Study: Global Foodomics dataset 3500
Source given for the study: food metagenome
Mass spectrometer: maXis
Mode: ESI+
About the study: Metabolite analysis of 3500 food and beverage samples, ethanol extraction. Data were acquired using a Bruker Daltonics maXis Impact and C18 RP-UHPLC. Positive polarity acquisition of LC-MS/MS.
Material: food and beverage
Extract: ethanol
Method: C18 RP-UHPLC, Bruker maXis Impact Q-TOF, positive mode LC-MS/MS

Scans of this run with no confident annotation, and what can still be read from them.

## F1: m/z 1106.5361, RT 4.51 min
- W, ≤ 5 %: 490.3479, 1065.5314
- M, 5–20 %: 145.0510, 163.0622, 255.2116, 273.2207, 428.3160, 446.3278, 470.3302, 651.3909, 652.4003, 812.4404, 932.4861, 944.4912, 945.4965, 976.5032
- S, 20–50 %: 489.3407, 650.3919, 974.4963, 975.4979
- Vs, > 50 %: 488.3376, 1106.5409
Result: Ion formula probably C52H84NO24+.
Peak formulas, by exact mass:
1106.5409 = precursor
975.4979 = C51H75O18+
974.4963 = C47H76NO20+
945.4965 = C43H77O22+
944.4912 = C46H74NO19+
932.4861 = C45H74NO19+
812.4404 = C38H68O18+•
652.4003 = C39H56O8+•
651.3909 = C39H55O8+
650.3919 = C35H56NO10+
490.3479 = C36H44N+
488.3376 = C29H46NO5+
470.3302 = C29H44NO4+
446.3278 = C27H44NO4+
255.2116 = C19H27+
145.0510 = C6H9O4+

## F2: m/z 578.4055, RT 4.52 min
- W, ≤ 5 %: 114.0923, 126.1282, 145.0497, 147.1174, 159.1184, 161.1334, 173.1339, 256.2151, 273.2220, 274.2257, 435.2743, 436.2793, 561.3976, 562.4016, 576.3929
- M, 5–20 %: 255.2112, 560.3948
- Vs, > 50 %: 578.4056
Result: Likely CC1CCC2(NC1)OC1CC3C4CCC5CC(OC6OC(CO)C(O)C(O)C6O)CCC5(C)C4CCC3(C)C1C2C or a close isomer (C33H55NO7, [M+H]+). Class: Steroids and steroid derivatives.
Peak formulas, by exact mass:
578.4056 = precursor
560.3948 = C33H54NO6+
435.2743 = C25H39O6+
273.2220 = C19H29O+
255.2112 = C19H27+
173.1339 = C13H17+
161.1334 = C12H17+
159.1184 = C12H15+
147.1174 = C11H15+
145.0497 = C6H9O4+
126.1282 = C8H16N+
114.0923 = C6H12NO+
Structure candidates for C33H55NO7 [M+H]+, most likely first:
CC1CCC2(NC1)OC1CC3C4CCC5CC(OC6OC(CO)C(O)C(O)C6O)CCC5(C)C4CCC3(C)C1C2C, p=71%
not listed, p=29%

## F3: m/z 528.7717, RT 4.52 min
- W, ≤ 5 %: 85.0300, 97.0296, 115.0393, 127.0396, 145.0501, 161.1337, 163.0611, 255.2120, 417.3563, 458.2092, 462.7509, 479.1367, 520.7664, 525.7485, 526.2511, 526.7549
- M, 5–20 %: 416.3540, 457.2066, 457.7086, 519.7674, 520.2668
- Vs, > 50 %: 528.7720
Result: Low-mass fragments fit 161.1337 C12H17+, 115.0393 C5H7O3+, 97.0296 C5H5O2+. Formula: undetermined. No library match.

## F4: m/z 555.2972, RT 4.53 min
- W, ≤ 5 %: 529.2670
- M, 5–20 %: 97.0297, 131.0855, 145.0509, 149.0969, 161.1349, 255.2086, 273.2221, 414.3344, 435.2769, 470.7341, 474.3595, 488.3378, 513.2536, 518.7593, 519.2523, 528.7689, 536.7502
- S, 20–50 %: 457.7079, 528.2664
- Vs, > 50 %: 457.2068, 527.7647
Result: Low-mass fragments fit 131.0855 C10H11+, 97.0297 C5H5O2+. Formula: undetermined. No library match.

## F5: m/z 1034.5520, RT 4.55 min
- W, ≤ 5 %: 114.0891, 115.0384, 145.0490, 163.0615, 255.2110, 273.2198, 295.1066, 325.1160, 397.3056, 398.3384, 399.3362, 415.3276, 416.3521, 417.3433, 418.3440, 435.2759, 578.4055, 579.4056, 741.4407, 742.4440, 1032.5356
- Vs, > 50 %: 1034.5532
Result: Likely Tomatine, CC1CCC2(NC1)OC1CC3C4CCC5CC(OC6OC(CO)C(OC7OC(CO)C(O)C(OC8OCC(O)C(O)C8O)C7OC7OC(CO)C(O)C(O)C7O)C(O)C6O)CCC5(C)C4CCC3(C)C1C2C or a close isomer (C50H83NO21, [M+H]+). Class: Steroids and steroid derivatives. A better scan would help confirm this.
Peak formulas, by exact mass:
1034.5532 = precursor
579.4056 = C37H55O5+
435.2759 = C25H39O6+
417.3433 = C30H43N+•
415.3276 = C30H41N+•
325.1160 = C12H21O10+
295.1066 = C14H17NO6+•
255.2110 = C19H27+
163.0615 = C6H11O5+
Structure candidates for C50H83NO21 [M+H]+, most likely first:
Tomatine, CC1CCC2(NC1)OC1CC3C4CCC5CC(OC6OC(CO)C(OC7OC(CO)C(O)C(OC8OCC(O)C(O)C8O)C7OC7OC(CO)C(O)C(O)C7O)C(O)C6O)CCC5(C)C4CCC3(C)C1C2C, p=40%
CC1CCC2(NC1)OC1CC3C4CCC5CC(C6(OC7OC(CO)C(O)C(O)C7O)OC(CO)C(O)C(OC7OC(CO)C(O)C(O)C7O)C6OC6OCC(O)C(O)C6O)CCC5(C)C4CCC3(C)C1C2C, p=13%
CC1CCC2(NC1)OC1CC3C4CCC5CC(OC6OC(CO)C(OC7OC(CO)C(O)C(O)C7OC7OC(CO)C(O)C(O)C7O)C(OC7OCC(O)C(O)C7O)C6O)CCC5(C)C4CCC3(C)C1C2C, p=7%
CC1CCC2(NC1)OC1CC3C4CCC5CC(OC6OC(CO)C(OC7OC(CO)C(OC8OCC(O)C(O)C8O)C(O)C7OC7OC(CO)C(O)C(O)C7O)C(O)C6O)CCC5(C)C4CCC3(C)C1C2C, p=5%
CC1CCC2(NC1)OC1CC3C4CCC5CC(OC6OC(CO)C(OC7OC(CO)C(O)C(OC8OCC(O)C(O)C8O)C7O)C(O)C6OC6OC(CO)C(O)C(O)C6O)CCC5(C)C4CCC3(C)C1C2C, p=3%
not listed, p=32%

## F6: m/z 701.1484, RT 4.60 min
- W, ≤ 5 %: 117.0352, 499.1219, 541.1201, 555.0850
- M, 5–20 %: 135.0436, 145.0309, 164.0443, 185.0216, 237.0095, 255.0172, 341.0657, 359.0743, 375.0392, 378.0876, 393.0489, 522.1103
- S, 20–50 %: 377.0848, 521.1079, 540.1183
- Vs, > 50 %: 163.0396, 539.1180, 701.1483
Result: Tentatively 3,4,5-tricaffeoylquinic acid, O=C(C=Cc1ccc(O)c(O)c1)OC1CC(O)(C(=O)O)CC(OC(=O)C=Cc2ccc(O)c(O)c2)C1OC(=O)C=Cc1ccc(O)c(O)c1 (C34H30O15, [M+Na]+). Class: Organooxygen compounds.
Peak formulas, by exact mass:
701.1483 = precursor
393.0489 = C17H13O11+
375.0392 = C8H16NaO15+
237.0095 = C3H9O12+
185.0216 = C9H6NaO3+
163.0396 = C9H7O3+
Structure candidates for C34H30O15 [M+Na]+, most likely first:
3,4,5-tricaffeoylquinic acid, O=C(C=Cc1ccc(O)c(O)c1)OC1CC(O)(C(=O)O)CC(OC(=O)C=Cc2ccc(O)c(O)c2)C1OC(=O)C=Cc1ccc(O)c(O)c1, p=52%
1,3,5-Tricaffeoylquinic acid, O=C(C=Cc1ccc(O)c(O)c1)OC1CC(OC(=O)C=Cc2ccc(O)c(O)c2)(C(=O)O)CC(OC(=O)C=Cc2ccc(O)c(O)c2)C1O, p=11%
O=C(C=Cc1ccc(O)c(O)c1)OC1CC(OC(=O)C=Cc2ccc(O)c(O)c2)(C(=O)O)CC(O)C1OC(=O)C=Cc1ccc(O)c(O)c1, p=5%
O=C(C=Cc1ccc(O)c(O)c1)OC1CCC(O)(C(=O)O)C(OC(=O)C=Cc2ccc(O)c(O)c2)C1OC(=O)C=Cc1ccc(O)c(O)c1, p=5%
not listed, p=27%

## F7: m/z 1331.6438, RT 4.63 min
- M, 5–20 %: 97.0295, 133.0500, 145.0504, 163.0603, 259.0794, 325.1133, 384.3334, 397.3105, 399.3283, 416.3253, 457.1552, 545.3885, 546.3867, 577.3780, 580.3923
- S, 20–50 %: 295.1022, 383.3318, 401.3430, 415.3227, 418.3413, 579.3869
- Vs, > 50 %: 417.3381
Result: C61H103O31+; most likely C61H102O31 as [M+H]+. No structure assigned. Class: Steroids and steroid derivatives.
Peak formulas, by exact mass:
457.1552 = C17H29O14+
417.3381 = C27H45O3+
415.3227 = C27H43O3+
401.3430 = C27H45O2+
399.3283 = C27H43O2+
397.3105 = C27H41O2+
383.3318 = C27H43O+
325.1133 = C12H21O10+
295.1022 = C11H19O9+
163.0603 = C6H11O5+
145.0504 = C6H9O4+
133.0500 = C5H9O4+
97.0295 = C5H5O2+

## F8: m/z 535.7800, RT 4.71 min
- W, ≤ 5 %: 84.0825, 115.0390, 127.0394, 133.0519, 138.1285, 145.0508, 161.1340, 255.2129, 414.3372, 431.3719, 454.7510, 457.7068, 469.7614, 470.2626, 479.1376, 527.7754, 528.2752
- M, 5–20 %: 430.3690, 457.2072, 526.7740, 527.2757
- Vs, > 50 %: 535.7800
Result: Low-mass fragments fit 161.1340 C12H17+, 138.1285 C9H16N+, 115.0390 C5H7O3+. Formula: undetermined. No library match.
